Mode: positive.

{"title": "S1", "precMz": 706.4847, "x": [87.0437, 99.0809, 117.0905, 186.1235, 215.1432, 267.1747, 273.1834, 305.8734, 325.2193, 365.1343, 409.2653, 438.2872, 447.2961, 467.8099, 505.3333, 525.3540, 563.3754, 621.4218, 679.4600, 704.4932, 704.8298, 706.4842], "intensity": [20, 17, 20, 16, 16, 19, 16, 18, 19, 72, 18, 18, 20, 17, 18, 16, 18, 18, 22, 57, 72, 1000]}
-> Low-mass fragments fit 99.0809 C6H11O+, 87.0437 C4H7O2+. RT 10.6 min.

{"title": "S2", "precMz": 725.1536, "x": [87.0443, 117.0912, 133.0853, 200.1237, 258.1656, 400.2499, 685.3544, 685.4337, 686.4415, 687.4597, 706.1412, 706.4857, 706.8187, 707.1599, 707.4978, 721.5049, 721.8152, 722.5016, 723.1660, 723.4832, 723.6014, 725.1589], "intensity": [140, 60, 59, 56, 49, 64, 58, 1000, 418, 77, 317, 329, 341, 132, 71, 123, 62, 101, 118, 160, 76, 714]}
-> Low-mass fragments fit 117.0912 C6H13O2+, 87.0443 C4H7O2+. RT 10.6 min.

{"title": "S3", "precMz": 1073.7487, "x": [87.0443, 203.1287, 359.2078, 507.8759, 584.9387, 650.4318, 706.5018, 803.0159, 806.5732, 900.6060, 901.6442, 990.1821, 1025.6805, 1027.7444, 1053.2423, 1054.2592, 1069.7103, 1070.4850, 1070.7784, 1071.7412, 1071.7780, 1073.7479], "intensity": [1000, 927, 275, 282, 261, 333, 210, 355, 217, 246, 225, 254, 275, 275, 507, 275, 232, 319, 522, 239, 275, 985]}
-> Neutral losses: CH2O2 to 1027.7444. Low-mass fragments fit 87.0443 C4H7O2+. RT 10.7 min.

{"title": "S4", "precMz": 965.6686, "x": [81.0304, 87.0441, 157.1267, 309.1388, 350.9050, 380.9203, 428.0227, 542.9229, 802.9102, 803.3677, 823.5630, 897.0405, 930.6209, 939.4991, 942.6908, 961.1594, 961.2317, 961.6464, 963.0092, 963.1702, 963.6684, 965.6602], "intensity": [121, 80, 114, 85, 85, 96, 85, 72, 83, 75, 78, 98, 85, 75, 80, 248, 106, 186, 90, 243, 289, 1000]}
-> Low-mass fragments fit 87.0441 C4H7O2+. RT 10.8 min.

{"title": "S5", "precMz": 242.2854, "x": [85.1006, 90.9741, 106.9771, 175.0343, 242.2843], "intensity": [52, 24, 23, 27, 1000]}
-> Best ion formula, uncertain: C16H36N+. RT 10.8 min.

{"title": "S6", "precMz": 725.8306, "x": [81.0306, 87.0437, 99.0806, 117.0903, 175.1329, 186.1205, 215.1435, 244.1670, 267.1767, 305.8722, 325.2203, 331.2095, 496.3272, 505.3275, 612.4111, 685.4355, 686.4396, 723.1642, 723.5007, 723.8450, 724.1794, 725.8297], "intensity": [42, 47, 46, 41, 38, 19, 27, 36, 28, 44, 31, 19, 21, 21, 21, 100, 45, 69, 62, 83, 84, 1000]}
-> Low-mass fragments fit 99.0806 C6H11O+, 87.0437 C4H7O2+. RT 10.8 min.

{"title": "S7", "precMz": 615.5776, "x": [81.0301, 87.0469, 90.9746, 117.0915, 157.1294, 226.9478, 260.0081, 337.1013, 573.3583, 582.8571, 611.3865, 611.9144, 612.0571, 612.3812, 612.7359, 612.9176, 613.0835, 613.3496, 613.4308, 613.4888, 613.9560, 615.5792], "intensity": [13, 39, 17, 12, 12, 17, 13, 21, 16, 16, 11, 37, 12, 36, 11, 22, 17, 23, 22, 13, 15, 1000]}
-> Best ion formula, uncertain: C38H76N2NaO2+. This ion alone may not settle the call. RT 10.8 min.

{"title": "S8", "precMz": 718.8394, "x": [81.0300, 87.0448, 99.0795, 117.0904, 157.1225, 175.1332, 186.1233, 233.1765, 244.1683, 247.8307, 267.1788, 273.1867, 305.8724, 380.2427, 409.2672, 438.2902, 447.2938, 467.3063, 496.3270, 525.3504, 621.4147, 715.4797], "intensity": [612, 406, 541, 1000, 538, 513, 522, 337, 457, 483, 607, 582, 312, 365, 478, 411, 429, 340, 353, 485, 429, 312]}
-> Low-mass fragments fit 157.1225 C9H17O2+, 87.0448 C4H7O2+. RT 10.9 min.

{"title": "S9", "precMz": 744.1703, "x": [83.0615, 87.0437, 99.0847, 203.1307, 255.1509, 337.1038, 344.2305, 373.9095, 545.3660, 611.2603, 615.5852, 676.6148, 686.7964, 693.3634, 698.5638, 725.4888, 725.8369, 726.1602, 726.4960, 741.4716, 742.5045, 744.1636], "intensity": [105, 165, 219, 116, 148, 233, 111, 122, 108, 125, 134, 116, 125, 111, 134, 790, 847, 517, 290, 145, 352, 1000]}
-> Neutral losses: H2O to 726.1602. Low-mass fragments fit 87.0437 C4H7O2+. RT 10.9 min.

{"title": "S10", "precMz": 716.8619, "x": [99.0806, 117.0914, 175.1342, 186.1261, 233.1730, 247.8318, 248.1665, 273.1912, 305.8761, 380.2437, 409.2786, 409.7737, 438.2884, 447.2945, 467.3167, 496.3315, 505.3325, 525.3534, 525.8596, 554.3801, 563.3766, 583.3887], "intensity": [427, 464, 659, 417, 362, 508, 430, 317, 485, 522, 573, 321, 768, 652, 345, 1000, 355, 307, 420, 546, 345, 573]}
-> Low-mass fragments fit 117.0914 C6H13O2+, 99.0806 C6H11O+. RT 10.9 min.

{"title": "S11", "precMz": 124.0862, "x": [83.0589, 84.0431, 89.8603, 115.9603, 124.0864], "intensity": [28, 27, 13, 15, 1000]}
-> Ion formula C6H10N3+; adduct and structure open. This scan alone may not settle the call. RT 11.0 min.

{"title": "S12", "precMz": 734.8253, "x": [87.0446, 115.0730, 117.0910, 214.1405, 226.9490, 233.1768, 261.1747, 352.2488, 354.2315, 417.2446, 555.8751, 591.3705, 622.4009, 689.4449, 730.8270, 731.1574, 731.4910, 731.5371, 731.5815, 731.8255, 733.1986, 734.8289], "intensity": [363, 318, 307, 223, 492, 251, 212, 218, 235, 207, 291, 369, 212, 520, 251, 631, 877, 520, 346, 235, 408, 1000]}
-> Low-mass fragments fit 117.0910 C6H13O2+, 87.0446 C4H7O2+. RT 11.0 min.

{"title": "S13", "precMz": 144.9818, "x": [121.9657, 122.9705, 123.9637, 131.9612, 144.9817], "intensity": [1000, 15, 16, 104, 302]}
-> Reads as inorganic or metal-containing ion. RT 11.0 min.

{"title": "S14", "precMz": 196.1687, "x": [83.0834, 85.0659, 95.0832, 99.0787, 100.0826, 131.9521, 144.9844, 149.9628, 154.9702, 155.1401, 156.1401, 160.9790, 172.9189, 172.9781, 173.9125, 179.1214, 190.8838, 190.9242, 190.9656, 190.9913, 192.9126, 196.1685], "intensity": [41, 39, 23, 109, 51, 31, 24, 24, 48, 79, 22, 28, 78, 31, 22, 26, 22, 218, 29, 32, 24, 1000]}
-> Ion formula C12H22NO+; adduct and structure open. This scan alone may not settle the call. RT 11.1 min.

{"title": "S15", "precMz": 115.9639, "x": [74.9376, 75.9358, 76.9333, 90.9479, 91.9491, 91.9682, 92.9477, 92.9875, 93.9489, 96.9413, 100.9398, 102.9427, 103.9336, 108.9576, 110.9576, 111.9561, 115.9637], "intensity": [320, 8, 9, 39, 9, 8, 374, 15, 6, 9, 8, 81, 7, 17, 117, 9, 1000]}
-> Reads as inorganic or metal-containing ion. RT 11.1 min.

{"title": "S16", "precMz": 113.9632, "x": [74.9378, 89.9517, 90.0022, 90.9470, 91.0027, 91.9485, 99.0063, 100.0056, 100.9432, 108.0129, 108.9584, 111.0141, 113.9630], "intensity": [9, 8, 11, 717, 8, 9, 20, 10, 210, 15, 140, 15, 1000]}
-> Reads as inorganic or metal-containing ion. RT 11.1 min.

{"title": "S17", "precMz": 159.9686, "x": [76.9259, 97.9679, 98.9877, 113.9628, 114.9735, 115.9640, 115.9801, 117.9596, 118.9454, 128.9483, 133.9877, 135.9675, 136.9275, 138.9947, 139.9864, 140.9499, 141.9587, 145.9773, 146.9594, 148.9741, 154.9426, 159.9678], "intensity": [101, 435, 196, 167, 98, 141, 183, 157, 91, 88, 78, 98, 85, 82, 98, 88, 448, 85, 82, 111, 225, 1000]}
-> Reads as inorganic or metal-containing ion. RT 11.1 min.

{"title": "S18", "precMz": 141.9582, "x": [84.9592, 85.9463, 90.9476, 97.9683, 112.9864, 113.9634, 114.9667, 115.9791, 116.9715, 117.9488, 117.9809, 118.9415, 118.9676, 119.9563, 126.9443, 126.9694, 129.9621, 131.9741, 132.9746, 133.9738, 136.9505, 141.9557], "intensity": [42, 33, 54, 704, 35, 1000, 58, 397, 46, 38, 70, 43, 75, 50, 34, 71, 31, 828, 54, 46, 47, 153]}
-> Reads as inorganic or metal-containing ion. RT 11.2 min.

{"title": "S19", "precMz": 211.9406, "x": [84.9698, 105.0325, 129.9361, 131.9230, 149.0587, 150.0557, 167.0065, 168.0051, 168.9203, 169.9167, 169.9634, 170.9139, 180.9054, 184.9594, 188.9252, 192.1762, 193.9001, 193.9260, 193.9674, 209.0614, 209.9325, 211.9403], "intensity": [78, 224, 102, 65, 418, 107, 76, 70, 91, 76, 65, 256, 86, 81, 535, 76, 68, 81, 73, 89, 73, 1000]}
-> Reads as inorganic or metal-containing ion. RT 11.2 min.

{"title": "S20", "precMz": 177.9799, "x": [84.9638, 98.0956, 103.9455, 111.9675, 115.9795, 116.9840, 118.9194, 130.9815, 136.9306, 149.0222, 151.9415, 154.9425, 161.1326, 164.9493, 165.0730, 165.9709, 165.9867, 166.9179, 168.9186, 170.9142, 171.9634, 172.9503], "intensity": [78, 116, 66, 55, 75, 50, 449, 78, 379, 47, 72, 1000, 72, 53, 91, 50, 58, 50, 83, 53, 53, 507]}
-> Reads as inorganic or metal-containing ion. RT 11.2 min.

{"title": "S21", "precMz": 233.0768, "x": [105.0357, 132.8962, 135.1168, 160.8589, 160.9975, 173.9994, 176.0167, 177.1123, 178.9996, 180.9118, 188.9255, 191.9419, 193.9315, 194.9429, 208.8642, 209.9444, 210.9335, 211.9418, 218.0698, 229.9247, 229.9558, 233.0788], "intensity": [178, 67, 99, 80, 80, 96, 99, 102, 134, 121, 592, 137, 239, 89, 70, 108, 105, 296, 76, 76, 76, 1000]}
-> Best ion formula, uncertain: C11H14NaO4+. This ion alone may not settle the call. Some main peaks are unassigned, so the spectrum may be mixed. RT 11.3 min.

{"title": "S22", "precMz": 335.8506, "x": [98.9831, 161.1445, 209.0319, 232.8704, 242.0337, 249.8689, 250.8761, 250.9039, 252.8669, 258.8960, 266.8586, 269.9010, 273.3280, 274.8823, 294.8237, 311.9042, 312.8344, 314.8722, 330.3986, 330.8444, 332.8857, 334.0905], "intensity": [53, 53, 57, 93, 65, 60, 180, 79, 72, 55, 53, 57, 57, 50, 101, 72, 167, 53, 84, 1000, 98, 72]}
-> Reads as inorganic or metal-containing ion. RT 11.3 min.

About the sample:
Source: Homo sapiens
Instrument: maXis
Preparation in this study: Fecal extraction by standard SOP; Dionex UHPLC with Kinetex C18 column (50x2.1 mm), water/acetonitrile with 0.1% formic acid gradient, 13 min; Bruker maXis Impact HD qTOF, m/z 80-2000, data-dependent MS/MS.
Sample metadata: material: feces
Dataset: Danone fermentation study
